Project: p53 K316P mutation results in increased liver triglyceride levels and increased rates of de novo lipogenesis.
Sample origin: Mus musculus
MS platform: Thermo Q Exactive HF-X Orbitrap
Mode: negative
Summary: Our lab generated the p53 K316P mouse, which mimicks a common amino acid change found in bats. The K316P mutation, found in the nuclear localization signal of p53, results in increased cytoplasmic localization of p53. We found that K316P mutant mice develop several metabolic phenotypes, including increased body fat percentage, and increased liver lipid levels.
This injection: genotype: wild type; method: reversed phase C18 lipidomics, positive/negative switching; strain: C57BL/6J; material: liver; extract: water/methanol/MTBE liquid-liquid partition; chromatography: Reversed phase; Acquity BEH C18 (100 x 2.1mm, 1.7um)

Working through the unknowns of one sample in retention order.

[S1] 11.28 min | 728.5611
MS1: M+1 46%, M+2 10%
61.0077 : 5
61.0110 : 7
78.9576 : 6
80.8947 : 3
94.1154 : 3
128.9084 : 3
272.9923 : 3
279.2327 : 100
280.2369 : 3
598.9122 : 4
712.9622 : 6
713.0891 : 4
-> C41H79NO7P-; most likely C41H80NO7P as [M-H]-. No structure assigned. Class: Glycerophospholipids. This scan alone may not settle the call. Confidence 0.93.
Peak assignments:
- 279.2327 C18H31O2-

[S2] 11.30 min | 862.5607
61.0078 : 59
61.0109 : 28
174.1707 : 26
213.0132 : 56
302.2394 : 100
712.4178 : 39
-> Likely the lipid PE 40:4 (C45H82NO8P, [M-H+HCOONa]-). This ion alone may not settle the call. Confidence 0.88. The spectrum may be mixed.
Peak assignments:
- 712.4178 C35H64NNaO10P-

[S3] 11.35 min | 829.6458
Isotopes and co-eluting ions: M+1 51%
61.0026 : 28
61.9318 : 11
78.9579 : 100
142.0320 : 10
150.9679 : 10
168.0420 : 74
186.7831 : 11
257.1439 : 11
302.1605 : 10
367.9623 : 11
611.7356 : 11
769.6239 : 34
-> Ion formula C46H90N2O8P-; adduct and structure open.

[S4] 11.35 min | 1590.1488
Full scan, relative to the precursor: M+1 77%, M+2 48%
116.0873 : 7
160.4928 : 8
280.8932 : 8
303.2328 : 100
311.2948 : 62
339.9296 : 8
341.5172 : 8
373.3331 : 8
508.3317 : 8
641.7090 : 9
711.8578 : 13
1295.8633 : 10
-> [2M-H]- of PE 40:4, C45H82NO8P. This ion alone may not settle the call. Confidence 0.93.
Peak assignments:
- 303.2328 C20H31O2-
- 373.3331 C22H45O4-
- 1295.8633 C70H125N2O15P2-

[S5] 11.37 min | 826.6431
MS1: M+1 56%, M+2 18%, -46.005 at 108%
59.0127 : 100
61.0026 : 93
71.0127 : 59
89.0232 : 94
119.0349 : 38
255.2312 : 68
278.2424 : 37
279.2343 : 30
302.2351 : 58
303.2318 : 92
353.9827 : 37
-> Best ion formula, uncertain: C47H88NO10-.

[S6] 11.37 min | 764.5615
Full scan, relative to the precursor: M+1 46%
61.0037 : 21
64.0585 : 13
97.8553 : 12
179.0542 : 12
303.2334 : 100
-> Likely the lipid PC O-36:5 (C44H80NO7P, [M-H]-). Confidence 0.82.
Peak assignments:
- 303.2334 C20H31O2-

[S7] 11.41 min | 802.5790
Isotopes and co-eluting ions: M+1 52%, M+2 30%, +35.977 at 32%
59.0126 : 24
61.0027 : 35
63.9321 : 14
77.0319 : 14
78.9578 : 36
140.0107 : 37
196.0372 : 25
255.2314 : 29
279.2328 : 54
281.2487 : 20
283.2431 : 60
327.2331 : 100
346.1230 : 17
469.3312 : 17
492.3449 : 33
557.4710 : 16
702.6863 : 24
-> Tentatively the lipid PE O-42:7 (C47H82NO7P, [M-H]-). Confidence 0.66.
Peak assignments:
- 279.2328 C18H31O2-
- 281.2487 C18H33O2-
- 283.2431 C21H31-
- 346.1230 C18H21NO4P-
- 469.3312 C23H50O7P-
- 557.4710 C33H66O4P-

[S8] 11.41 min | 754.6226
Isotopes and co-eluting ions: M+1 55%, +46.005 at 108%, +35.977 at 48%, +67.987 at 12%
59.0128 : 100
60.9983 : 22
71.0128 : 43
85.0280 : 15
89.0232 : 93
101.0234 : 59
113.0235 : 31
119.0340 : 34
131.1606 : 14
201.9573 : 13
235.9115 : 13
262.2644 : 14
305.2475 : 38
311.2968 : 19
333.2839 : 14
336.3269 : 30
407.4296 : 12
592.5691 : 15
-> Ion formula C44H84NO8-; adduct and structure open.

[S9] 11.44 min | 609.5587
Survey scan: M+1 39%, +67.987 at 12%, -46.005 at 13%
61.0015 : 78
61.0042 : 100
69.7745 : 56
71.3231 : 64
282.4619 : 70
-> Ion formula C37H73N2O4-; adduct and structure open. This ion alone may not settle the call. Much of the strong signal is not assigned to this ion.

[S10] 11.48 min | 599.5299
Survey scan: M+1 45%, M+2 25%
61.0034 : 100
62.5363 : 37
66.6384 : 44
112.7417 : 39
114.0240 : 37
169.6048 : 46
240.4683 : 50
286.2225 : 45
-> Ion formula C36H72ClN2O2-; adduct and structure open. This ion alone may not settle the call. Much of the strong signal is not assigned to this ion.

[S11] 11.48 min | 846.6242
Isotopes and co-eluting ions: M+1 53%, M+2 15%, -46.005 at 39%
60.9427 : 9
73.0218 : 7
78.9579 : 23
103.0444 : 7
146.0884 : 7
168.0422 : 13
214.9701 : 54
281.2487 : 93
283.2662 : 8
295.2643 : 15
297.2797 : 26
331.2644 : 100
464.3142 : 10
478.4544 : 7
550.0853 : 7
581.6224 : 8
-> Ion formula C46H89NO10P-; adduct and structure open. Class: Glycerophospholipids. This scan alone may not settle the call. Confidence 0.95.
Peak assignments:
- 281.2487 C18H33O2-
- 283.2662 C18H35O2-
- 295.2643 C19H35O2-
- 297.2797 C19H37O2-
- 331.2644 C22H35O2-
- 464.3142 C23H47NO6P-

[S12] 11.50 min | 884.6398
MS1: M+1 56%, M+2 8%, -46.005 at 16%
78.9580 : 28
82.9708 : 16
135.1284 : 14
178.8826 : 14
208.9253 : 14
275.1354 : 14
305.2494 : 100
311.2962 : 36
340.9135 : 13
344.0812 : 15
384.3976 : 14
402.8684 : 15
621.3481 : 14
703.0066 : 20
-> Best ion formula, uncertain: C49H91NO10P-.

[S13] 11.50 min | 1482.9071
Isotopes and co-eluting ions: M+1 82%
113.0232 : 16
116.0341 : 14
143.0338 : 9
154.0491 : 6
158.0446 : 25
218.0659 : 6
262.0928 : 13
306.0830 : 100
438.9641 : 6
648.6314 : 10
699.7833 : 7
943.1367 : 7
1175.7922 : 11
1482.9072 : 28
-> Tentatively CCCCCCCCCCCCCC=CC(O)C(COC1OC(CO)C(OC2OC(CO)C(OC3OC(CO)C(O)C(O)C3NC(C)=O)C(OC3(C(=O)O)CC(O)C(NC(=O)CO)C(C(O)C(O)CO)O3)C2O)C(O)C1O)NC(=O)CCCCCCCCCCCCCCCCCCCCCCC or a related isomer (C73H133N3O27, [M-H]-). Confidence 0.51.
Ranked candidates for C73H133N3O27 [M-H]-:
- CCCCCCCCCCCCCC=CC(O)C(COC1OC(CO)C(OC2OC(CO)C(OC3OC(CO)C(O)C(O)C3NC(C)=O)C(OC3(C(=O)O)CC(O)C(NC(=O)CO)C(C(O)C(O)CO)O3)C2O)C(O)C1O)NC(=O)CCCCCCCCCCCCCCCCCCCCCCC: 0.18
- other: 0.82
Peak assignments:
- 113.0232 C3H3N3O2-•
- 306.0830 C11H16NO9-
- 438.9641 C12H7O18-
- 1175.7922 C59H115O22-
- 1482.9072 C73H132N3O27- precursor

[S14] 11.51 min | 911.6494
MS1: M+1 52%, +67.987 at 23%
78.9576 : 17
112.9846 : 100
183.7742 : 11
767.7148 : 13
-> Ion formula C48H93N2NaO10P-; adduct and structure open. This ion alone may not settle the call.

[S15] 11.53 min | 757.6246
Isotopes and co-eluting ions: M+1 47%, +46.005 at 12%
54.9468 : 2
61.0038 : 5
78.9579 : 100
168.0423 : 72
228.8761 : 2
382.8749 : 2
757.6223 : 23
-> Best ion formula, uncertain: C43H86N2O6P-. This ion alone may not settle the call.

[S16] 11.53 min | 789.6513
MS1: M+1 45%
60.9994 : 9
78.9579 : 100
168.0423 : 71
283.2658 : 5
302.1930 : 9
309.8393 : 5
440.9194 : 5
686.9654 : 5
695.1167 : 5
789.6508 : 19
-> Best ion formula, uncertain: C44H90N2O7P-. This ion alone may not settle the call.

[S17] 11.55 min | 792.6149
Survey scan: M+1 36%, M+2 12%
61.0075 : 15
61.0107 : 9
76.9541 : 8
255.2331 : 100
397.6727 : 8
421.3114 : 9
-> Likely the lipid PC O-33:0 (C41H84NO7P, [M+CH3COO]-). This scan alone may not settle the call. Confidence 0.73.
Peak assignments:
- 255.2331 C16H31O2-

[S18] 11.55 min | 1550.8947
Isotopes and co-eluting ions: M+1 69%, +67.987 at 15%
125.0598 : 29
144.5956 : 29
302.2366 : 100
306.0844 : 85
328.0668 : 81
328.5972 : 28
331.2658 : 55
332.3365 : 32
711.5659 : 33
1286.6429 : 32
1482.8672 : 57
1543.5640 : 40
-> Best ion formula, uncertain: C74H133N3NaO29-. Class: Sphingolipids. This ion alone may not settle the call. Confidence 0.71.
Peak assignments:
- 302.2366 C19H30N2O-•
- 306.0844 C11H16NO9-
- 328.0668 C11H15NNaO9-
- 331.2658 C22H35O2-

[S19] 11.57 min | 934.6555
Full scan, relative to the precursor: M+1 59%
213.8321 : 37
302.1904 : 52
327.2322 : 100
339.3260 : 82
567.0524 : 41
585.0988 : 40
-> Likely the lipid PC 44:6 (C52H92NO8P, [M+HCOO]-).

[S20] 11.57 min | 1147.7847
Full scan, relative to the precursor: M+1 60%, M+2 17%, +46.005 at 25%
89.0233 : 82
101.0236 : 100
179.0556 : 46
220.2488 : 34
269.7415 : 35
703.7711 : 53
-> Best ion formula, uncertain: C60H111N2O18-.

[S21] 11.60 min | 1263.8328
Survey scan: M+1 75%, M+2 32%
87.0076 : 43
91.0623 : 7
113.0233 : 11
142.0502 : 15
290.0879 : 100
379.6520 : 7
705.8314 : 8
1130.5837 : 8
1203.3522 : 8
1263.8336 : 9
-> C65H119N2O21-; most likely C65H120N2O21 as [M-H]-. No structure assigned. This scan alone may not settle the call. Confidence 0.75.
Ranked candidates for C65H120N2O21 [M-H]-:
- GM3 d18:1/24:0, CCCCCCCCCCCCCC=CC(O)C(COC1OC(CO)C(OC2OC(CO)C(O)C(OC3(C(=O)O)CC(O)C(NC(C)=O)C(C(O)C(O)CO)O3)C2O)C(O)C1O)NC(=O)CCCCCCCCCCCCCCCCCCCCCCC: 0.28
- GM3 d20:1/22:0, CCCCCCCCCCCCCCCC=CC(O)C(COC1OC(CO)C(OC2OC(CO)C(O)C(OC3(C(=O)O)CC(O)C(NC(C)=O)C(C(O)C(O)CO)O3)C2O)C(O)C1O)NC(=O)CCCCCCCCCCCCCCCCCCCCC: 0.14
- GM3 d18:0/24:1, CCCCCCCCC=CCCCCCCCCCCCCCC(=O)NC(COC1OC(CO)C(OC2OC(CO)C(O)C(OC3(C(=O)O)CC(O)C(NC(C)=O)C(C(O)C(O)CO)O3)C2O)C(O)C1O)C(O)CCCCCCCCCCCCCCC: 0.05
- GM3 d20:0/22:1, CCCCCCCCC=CCCCCCCCCCCCC(=O)NC(COC1OC(CO)C(OC2OC(CO)C(O)C(OC3(C(=O)O)CC(O)C(NC(C)=O)C(C(O)C(O)CO)O3)C2O)C(O)C1O)C(O)CCCCCCCCCCCCCCCCC: 0.03
- other: 0.50
Peak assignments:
- 290.0879 C11H16NO8-
- 1263.8336 C65H119N2O21- precursor

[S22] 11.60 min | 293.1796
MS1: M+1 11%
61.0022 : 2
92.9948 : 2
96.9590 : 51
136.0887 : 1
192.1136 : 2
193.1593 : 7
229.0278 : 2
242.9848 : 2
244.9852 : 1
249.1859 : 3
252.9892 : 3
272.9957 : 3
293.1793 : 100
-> C14H29O4S-; most likely C14H30O4S as [M-H]-. No structure assigned.
